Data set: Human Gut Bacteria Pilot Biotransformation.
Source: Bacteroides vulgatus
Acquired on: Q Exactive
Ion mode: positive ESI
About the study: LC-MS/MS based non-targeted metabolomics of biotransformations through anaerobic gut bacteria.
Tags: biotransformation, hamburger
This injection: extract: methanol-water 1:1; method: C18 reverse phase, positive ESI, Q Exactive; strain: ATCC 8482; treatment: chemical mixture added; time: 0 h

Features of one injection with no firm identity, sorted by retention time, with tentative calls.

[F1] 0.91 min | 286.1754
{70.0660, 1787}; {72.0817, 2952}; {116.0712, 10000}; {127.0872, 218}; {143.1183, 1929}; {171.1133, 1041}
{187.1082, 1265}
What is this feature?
Main product ions: 143.1183 C7H15N2O+, 116.0712 C5H10NO2+, 72.0817 C4H10N+, 70.0660 C4H8N+. [M+H]+ of C13H23N3O4; a weak lead is Ala-Val-Pro, CC(N)C(=O)NC(C(=O)N1CCCC1C(=O)O)C(C)C or something close to it. Estimated probability 0.52.
Candidates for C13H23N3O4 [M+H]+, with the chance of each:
  Ala-Val-Pro, CC(N)C(=O)NC(C(=O)N1CCCC1C(=O)O)C(C)C 52%
  Val-Ala-Pro, CC(NC(=O)C(N)C(C)C)C(=O)N1CCCC1C(=O)O 4%
  CC(C)CC(N)C(=O)NCC(=O)N1CCCC1C(=O)O 4%
  other 40%

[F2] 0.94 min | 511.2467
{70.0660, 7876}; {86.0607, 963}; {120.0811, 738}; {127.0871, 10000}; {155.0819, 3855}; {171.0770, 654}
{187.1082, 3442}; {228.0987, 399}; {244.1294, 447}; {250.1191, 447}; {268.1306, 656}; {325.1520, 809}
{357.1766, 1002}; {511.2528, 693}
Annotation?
By mass alone: 171.0770 C7H11N2O3+, 155.0819 C7H11N2O2+, 127.0871 C6H11N2O+, 120.0811 C8H10N+, 86.0607 C4H8NO+, 70.0660 C4H8N+. Possible markers: 70.0660 (proline immonium).

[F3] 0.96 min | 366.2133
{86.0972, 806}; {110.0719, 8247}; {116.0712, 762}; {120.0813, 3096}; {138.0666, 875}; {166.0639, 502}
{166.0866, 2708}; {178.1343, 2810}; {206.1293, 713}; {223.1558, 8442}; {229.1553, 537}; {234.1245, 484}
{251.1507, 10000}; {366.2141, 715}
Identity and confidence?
C17H28N5O4+; most likely C17H27N5O4 as [M+H]+. No structure assigned. Likely class: Carboxylic acids and derivatives. Estimated probability 0.98.
Candidates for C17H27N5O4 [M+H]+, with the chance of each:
  CCC(C)C(NC(=O)C(N)Cc1cnc[nH]1)C(=O)N1CCCC1C(=O)O 17%
  CC(C)CC(NC(=O)C(N)Cc1cnc[nH]1)C(=O)N1CCCC1C(=O)O 16%
  other 67%

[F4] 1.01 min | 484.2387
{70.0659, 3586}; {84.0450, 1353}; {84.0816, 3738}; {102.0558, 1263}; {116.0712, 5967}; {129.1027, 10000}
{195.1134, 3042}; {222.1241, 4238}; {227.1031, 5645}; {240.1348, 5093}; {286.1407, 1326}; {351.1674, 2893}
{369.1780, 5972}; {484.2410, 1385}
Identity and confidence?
C21H34N5O8+; most likely C21H33N5O8 as [M+H]+. No structure assigned. This scan alone may not settle the call. Estimated probability 0.72.

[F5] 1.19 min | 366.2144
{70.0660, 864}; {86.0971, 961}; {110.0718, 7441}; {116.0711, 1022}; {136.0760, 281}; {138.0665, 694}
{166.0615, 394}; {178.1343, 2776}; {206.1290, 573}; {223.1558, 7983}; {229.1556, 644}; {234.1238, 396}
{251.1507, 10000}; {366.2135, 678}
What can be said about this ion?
Peaks explained: 251.1507 C12H19N4O2+, 223.1558 C11H19N4O+, 178.1343 C10H16N3+, 110.0718 C5H8N3+. C17H28N5O4+; most likely C17H27N5O4 as [M+H]+. No structure assigned. Likely class: Carboxylic acids and derivatives. Estimated probability 1.00.
Candidates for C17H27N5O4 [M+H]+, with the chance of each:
  CCC(C)C(NC(=O)C(N)Cc1cnc[nH]1)C(=O)N1CCCC1C(=O)O 17%
  CC(C)CC(NC(=O)C(N)Cc1cnc[nH]1)C(=O)N1CCCC1C(=O)O 16%
  other 67%

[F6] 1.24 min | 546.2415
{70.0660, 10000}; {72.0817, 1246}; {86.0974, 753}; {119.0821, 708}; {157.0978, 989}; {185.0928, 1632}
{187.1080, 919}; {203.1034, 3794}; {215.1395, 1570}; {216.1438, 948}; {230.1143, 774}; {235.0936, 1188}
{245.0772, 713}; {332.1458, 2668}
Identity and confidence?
By mass alone: 157.0978 C7H13N2O2+, 119.0821 C4H11N2O2+, 86.0974 C5H12N+, 70.0660 C4H8N+. Possible markers: 70.0660 (proline immonium). Ranked ion formulas (unconfirmed): C22H36N5O11+ (88% of fragment height).

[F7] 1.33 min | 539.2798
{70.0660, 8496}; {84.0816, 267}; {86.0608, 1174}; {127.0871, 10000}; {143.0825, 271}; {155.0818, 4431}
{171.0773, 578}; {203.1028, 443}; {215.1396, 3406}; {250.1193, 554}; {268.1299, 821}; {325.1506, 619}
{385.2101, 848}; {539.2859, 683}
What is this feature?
By mass alone: 171.0773 C7H11N2O3+, 155.0818 C7H11N2O2+, 127.0871 C6H11N2O+, 86.0608 C4H8NO+, 70.0660 C4H8N+. Possible markers: 70.0660 (proline immonium).

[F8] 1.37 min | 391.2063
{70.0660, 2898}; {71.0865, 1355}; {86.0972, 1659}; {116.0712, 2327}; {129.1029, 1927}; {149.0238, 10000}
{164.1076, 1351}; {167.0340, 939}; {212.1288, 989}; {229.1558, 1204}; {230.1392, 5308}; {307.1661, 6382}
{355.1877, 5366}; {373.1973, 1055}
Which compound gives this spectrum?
Mass differences fit H2O to 373.1973. C17H31N2O8+; most likely C17H30N2O8 as [M+H]+. No structure assigned. Likely class: Carboxylic acids and derivatives. This scan alone may not settle the call. Estimated probability 0.88.
Candidates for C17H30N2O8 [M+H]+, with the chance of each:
  CC(C)CC(NCC(=O)C(O)C(O)C(O)CO)C(=O)N1CCCC1C(=O)O (in silico) 12%
  other 88%

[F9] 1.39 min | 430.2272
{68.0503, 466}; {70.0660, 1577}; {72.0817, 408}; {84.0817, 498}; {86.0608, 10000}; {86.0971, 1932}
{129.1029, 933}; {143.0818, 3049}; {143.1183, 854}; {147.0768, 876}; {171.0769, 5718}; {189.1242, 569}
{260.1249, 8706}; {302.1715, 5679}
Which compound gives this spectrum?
By mass alone: 171.0769 C7H11N2O3+, 147.0768 C5H11N2O3+, 143.1183 C7H15N2O+, 143.0818 C6H11N2O2+, 129.1029 C6H13N2O+, 86.0971 C5H12N+, 86.0608 C4H8NO+, 70.0660 C4H8N+. Possible markers: 86.0971 (leucine or isoleucine immonium), 70.0660 (proline immonium).

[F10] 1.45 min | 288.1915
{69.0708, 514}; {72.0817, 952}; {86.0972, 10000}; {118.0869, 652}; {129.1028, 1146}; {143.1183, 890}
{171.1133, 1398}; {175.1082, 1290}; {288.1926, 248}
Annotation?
[M+H]+ of C13H25N3O4; a weak lead is Ile-Gly-Val, CCC(C)C(N)C(=O)NCC(=O)NC(C(=O)O)C(C)C or something close to it. Likely class: Polypeptides. Estimated probability 0.57.
Candidates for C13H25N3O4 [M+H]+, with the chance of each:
  Ile-Gly-Val, CCC(C)C(N)C(=O)NCC(=O)NC(C(=O)O)C(C)C 57%
  Leu-Gly-Val, CC(C)CC(N)C(=O)NCC(=O)NC(C(=O)O)C(C)C 6%
  other 37%

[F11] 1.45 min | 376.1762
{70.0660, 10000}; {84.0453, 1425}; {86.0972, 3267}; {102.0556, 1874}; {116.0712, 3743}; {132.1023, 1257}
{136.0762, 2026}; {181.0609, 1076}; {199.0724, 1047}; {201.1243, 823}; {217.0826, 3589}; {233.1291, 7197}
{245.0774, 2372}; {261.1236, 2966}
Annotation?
By mass alone: 136.0762 C8H10NO+, 132.1023 C6H14NO2+, 116.0712 C5H10NO2+, 102.0556 C4H8NO2+, 86.0972 C5H12N+, 84.0453 C4H6NO+, 70.0660 C4H8N+. Possible markers: 136.0762 (tyrosine immonium), 86.0972 (leucine or isoleucine immonium), 70.0660 (proline immonium).

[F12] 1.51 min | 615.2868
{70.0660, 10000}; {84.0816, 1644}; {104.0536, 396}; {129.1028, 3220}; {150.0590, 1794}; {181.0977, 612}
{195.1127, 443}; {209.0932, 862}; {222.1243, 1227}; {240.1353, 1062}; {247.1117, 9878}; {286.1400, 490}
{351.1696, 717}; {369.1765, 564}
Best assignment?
By mass alone: 129.1028 C6H13N2O+, 84.0816 C5H10N+, 70.0660 C4H8N+. Possible markers: 84.0816 (lysine or pipecolate immonium), 70.0660 (proline immonium).

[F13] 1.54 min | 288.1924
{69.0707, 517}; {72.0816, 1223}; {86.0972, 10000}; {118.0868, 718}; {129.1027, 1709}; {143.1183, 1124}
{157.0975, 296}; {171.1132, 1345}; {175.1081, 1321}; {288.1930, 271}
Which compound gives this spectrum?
Fragment formulas: 171.1132 C8H15N2O2+, 129.1027 C6H13N2O+, 86.0972 C5H12N+. [M+H]+ of C13H25N3O4; a weak lead is Ile-Gly-Val, CCC(C)C(N)C(=O)NCC(=O)NC(C(=O)O)C(C)C or something close to it. Estimated probability 0.57.
Candidates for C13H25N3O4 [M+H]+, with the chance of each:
  Ile-Gly-Val, CCC(C)C(N)C(=O)NCC(=O)NC(C(=O)O)C(C)C 57%
  Leu-Gly-Val, CC(C)CC(N)C(=O)NCC(=O)NC(C(=O)O)C(C)C 6%
  other 37%

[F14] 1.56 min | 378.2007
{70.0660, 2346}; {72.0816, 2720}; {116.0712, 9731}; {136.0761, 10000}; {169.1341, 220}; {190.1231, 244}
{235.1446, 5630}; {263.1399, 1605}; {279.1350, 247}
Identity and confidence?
By mass alone: 136.0761 C8H10NO+, 116.0712 C5H10NO2+, 72.0816 C4H10N+, 70.0660 C4H8N+. Possible markers: 136.0761 (tyrosine immonium), 70.0660 (proline immonium). Ranked ion formulas (unconfirmed): C17H29N3NaO5+ (94% of fragment height).

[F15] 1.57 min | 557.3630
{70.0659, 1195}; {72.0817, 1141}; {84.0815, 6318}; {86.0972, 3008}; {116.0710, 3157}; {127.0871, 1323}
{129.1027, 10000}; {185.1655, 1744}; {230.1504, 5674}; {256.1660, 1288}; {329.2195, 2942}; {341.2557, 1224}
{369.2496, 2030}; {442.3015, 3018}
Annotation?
By mass alone: 129.1027 C6H13N2O+, 127.0871 C6H11N2O+, 116.0710 C5H10NO2+, 86.0972 C5H12N+, 84.0815 C5H10N+, 70.0659 C4H8N+. Possible markers: 86.0972 (leucine or isoleucine immonium), 84.0815 (lysine or pipecolate immonium).

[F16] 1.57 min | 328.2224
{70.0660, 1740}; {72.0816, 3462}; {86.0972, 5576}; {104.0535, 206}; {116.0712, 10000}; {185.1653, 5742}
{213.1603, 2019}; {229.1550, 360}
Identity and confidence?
[M+H]+ of C16H29N3O4; a weak lead is Leu-Val-Pro, CC(C)CC(N)C(=O)NC(C(=O)N1CCCC1C(=O)O)C(C)C or something close to it. Likely class: Carboxylic acids and derivatives. Estimated probability 0.52.
Candidates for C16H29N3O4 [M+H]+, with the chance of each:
  Ile-Val-Pro, CCC(C)C(N)C(=O)NC(C(=O)N1CCCC1C(=O)O)C(C)C 10%
  Val-Ile-Pro, CCC(C)C(NC(=O)C(N)C(C)C)C(=O)N1CCCC1C(=O)O 8%
  Leu-Val-Pro, CC(C)CC(N)C(=O)NC(C(=O)N1CCCC1C(=O)O)C(C)C 6%
  Val-Leu-Pro, CC(C)CC(NC(=O)C(N)C(C)C)C(=O)N1CCCC1C(=O)O 4%
  other 72%

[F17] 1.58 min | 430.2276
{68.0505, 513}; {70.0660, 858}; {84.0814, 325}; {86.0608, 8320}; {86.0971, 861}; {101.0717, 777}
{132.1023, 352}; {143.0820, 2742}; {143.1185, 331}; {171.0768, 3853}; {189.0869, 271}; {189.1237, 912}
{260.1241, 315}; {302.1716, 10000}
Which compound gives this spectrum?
By mass alone: 171.0768 C7H11N2O3+, 143.0820 C6H11N2O2+, 101.0717 C4H9N2O+, 86.0971 C5H12N+, 86.0608 C4H8NO+, 70.0660 C4H8N+.

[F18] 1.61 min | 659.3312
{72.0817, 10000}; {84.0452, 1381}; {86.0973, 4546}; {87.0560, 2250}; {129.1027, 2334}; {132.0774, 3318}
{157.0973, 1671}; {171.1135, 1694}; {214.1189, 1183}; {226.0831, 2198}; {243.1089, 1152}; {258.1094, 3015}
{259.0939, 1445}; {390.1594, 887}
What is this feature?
By mass alone: 171.1135 C8H15N2O2+, 129.1027 C6H13N2O+, 87.0560 C3H7N2O+, 86.0973 C5H12N+, 84.0452 C4H6NO+, 72.0817 C4H10N+. Possible markers: 86.0973 (leucine or isoleucine immonium).

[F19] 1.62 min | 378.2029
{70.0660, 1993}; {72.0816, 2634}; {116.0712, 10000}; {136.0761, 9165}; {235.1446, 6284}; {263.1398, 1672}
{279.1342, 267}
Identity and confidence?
Peaks explained: 235.1446 C13H19N2O2+, 136.0761 C8H10NO+, 116.0712 C5H10NO2+. [M+H]+ of C19H27N3O5; a weak lead is Tyr-Val-Pro, CC(C)C(NC(=O)C(N)Cc1ccc(O)cc1)C(=O)N1CCCC1C(=O)O or something close to it. Estimated probability 0.52.
Candidates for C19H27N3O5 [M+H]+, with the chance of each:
  Val-Tyr-Pro, CC(C)C(N)C(=O)NC(Cc1ccc(O)cc1)C(=O)N1CCCC1C(=O)O 27%
  Tyr-Val-Pro, CC(C)C(NC(=O)C(N)Cc1ccc(O)cc1)C(=O)N1CCCC1C(=O)O 20%
  other 53%

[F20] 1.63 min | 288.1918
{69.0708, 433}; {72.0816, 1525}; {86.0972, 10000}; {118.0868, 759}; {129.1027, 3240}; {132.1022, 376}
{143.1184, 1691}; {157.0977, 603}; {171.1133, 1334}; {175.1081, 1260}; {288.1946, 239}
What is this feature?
[M+H]+ of C13H25N3O4; a weak lead is Ile-Gly-Val, CCC(C)C(N)C(=O)NCC(=O)NC(C(=O)O)C(C)C or something close to it. Estimated probability 0.57.
Candidates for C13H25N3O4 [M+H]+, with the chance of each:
  Ile-Gly-Val, CCC(C)C(N)C(=O)NCC(=O)NC(C(=O)O)C(C)C 57%
  Leu-Gly-Val, CC(C)CC(N)C(=O)NCC(=O)NC(C(=O)O)C(C)C 6%
  other 37%

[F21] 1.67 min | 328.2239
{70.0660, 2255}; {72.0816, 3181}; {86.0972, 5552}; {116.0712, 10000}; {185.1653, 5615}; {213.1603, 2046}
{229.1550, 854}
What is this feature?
Fragment formulas: 185.1653 C10H21N2O+, 116.0712 C5H10NO2+, 86.0972 C5H12N+, 72.0816 C4H10N+. [M+H]+ of C16H29N3O4; a weak lead is Leu-Val-Pro, CC(C)CC(N)C(=O)NC(C(=O)N1CCCC1C(=O)O)C(C)C or something close to it. Likely class: Carboxylic acids and derivatives. Estimated probability 0.52.
Candidates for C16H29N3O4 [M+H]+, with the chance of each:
  Ile-Val-Pro, CCC(C)C(N)C(=O)NC(C(=O)N1CCCC1C(=O)O)C(C)C 10%
  Val-Ile-Pro, CCC(C)C(NC(=O)C(N)C(C)C)C(=O)N1CCCC1C(=O)O 8%
  Leu-Val-Pro, CC(C)CC(N)C(=O)NC(C(=O)N1CCCC1C(=O)O)C(C)C 6%
  Val-Leu-Pro, CC(C)CC(NC(=O)C(N)C(C)C)C(=O)N1CCCC1C(=O)O 4%
  other 72%

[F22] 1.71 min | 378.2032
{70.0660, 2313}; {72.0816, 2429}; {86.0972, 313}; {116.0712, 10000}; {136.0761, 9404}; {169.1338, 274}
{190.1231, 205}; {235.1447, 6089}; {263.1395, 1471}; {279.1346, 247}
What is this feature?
Assigned ions: 263.1395 C14H19N2O3+, 235.1447 C13H19N2O2+, 136.0761 C8H10NO+, 116.0712 C5H10NO2+, 72.0816 C4H10N+, 70.0660 C4H8N+. [M+H]+ of C19H27N3O5; a weak lead is Tyr-Val-Pro, CC(C)C(NC(=O)C(N)Cc1ccc(O)cc1)C(=O)N1CCCC1C(=O)O or something close to it. Estimated probability 0.52.
Candidates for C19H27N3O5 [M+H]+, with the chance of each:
  Val-Tyr-Pro, CC(C)C(N)C(=O)NC(Cc1ccc(O)cc1)C(=O)N1CCCC1C(=O)O 27%
  Tyr-Val-Pro, CC(C)C(NC(=O)C(N)Cc1ccc(O)cc1)C(=O)N1CCCC1C(=O)O 20%
  other 53%

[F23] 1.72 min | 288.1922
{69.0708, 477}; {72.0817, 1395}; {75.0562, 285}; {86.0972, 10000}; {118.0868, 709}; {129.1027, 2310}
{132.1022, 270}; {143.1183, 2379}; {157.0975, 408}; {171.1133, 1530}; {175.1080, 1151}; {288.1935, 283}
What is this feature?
[M+H]+ of C13H25N3O4; a weak lead is Ile-Gly-Val, CCC(C)C(N)C(=O)NCC(=O)NC(C(=O)O)C(C)C or something close to it. Likely class: Polypeptides. Estimated probability 0.57.
Candidates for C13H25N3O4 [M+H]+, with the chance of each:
  Ile-Gly-Val, CCC(C)C(N)C(=O)NCC(=O)NC(C(=O)O)C(C)C 57%
  Leu-Gly-Val, CC(C)CC(N)C(=O)NCC(=O)NC(C(=O)O)C(C)C 6%
  other 37%

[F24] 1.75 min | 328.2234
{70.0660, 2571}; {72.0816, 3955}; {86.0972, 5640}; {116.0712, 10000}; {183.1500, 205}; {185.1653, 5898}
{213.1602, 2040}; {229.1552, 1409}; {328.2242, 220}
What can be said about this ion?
[M+H]+ of C16H29N3O4; a weak lead is Leu-Val-Pro, CC(C)CC(N)C(=O)NC(C(=O)N1CCCC1C(=O)O)C(C)C or something close to it. Likely class: Carboxylic acids and derivatives. Estimated probability 0.52.
Candidates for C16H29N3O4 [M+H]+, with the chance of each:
  Ile-Val-Pro, CCC(C)C(N)C(=O)NC(C(=O)N1CCCC1C(=O)O)C(C)C 10%
  Val-Ile-Pro, CCC(C)C(NC(=O)C(N)C(C)C)C(=O)N1CCCC1C(=O)O 8%
  Leu-Val-Pro, CC(C)CC(N)C(=O)NC(C(=O)N1CCCC1C(=O)O)C(C)C 6%
  Val-Leu-Pro, CC(C)CC(NC(=O)C(N)C(C)C)C(=O)N1CCCC1C(=O)O 4%
  other 72%

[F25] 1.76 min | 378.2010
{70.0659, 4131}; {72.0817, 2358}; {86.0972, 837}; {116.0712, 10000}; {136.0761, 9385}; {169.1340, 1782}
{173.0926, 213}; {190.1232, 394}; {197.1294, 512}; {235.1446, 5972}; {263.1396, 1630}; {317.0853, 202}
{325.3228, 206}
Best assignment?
By mass alone: 169.1340 C9H17N2O+, 136.0761 C8H10NO+, 116.0712 C5H10NO2+, 86.0972 C5H12N+, 72.0817 C4H10N+, 70.0659 C4H8N+. Possible markers: 136.0761 (tyrosine immonium), 70.0659 (proline immonium). Ranked ion formulas (unconfirmed): C17H29N3NaO5+ (87% of fragment height).

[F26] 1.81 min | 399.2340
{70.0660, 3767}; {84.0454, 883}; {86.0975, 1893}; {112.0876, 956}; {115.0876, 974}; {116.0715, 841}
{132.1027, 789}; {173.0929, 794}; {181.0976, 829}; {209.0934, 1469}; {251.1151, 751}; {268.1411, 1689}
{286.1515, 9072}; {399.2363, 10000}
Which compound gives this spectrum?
Likely magnesium adduct ion: MgC18H35N2O6+. Estimated probability 0.51.

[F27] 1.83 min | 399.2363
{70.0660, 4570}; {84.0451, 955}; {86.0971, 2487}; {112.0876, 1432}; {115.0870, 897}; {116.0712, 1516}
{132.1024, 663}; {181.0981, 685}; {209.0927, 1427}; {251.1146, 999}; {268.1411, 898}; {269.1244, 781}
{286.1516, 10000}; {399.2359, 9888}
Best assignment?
Likely magnesium adduct ion: MgC18H35N2O6+. Estimated probability 0.51.

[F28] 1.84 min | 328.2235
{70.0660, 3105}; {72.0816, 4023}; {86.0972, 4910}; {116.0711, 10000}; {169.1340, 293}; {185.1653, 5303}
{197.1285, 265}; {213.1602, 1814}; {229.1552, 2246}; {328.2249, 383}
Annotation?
Peaks explained: 185.1653 C10H21N2O+, 116.0711 C5H10NO2+, 86.0972 C5H12N+, 72.0816 C4H10N+. [M+H]+ of C16H29N3O4; a weak lead is Leu-Val-Pro, CC(C)CC(N)C(=O)NC(C(=O)N1CCCC1C(=O)O)C(C)C or something close to it. Estimated probability 0.52.
Candidates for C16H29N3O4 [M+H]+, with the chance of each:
  Ile-Val-Pro, CCC(C)C(N)C(=O)NC(C(=O)N1CCCC1C(=O)O)C(C)C 10%
  Val-Ile-Pro, CCC(C)C(NC(=O)C(N)C(C)C)C(=O)N1CCCC1C(=O)O 8%
  Leu-Val-Pro, CC(C)CC(N)C(=O)NC(C(=O)N1CCCC1C(=O)O)C(C)C 6%
  Val-Leu-Pro, CC(C)CC(NC(=O)C(N)C(C)C)C(=O)N1CCCC1C(=O)O 4%
  other 72%

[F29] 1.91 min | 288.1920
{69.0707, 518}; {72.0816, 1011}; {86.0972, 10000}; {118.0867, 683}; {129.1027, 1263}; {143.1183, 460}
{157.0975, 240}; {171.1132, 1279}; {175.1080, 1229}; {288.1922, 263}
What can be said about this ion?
[M+H]+ of C13H25N3O4; a weak lead is Ile-Gly-Val, CCC(C)C(N)C(=O)NCC(=O)NC(C(=O)O)C(C)C or something close to it. Estimated probability 0.57.
Candidates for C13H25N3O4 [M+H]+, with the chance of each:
  Ile-Gly-Val, CCC(C)C(N)C(=O)NCC(=O)NC(C(=O)O)C(C)C 57%
  Leu-Gly-Val, CC(C)CC(N)C(=O)NCC(=O)NC(C(=O)O)C(C)C 6%
  other 37%
